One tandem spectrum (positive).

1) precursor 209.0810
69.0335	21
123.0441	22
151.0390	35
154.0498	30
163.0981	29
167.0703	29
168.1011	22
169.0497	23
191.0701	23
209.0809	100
Precursor loses H2O to 191.0701, C2H2O to 167.0703. Small ions: 169.0497 C8H9O4+, 154.0498 C7H8NO3+, 123.0441 C7H7O2+, 69.0335 C4H5O+. No confident formula. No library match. Retention 11.1 min.

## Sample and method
Mass spectrometer: Q Exactive
Sample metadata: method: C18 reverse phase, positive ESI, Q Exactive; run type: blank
Study: Chemical and Genetic Fungal Diversity
Repository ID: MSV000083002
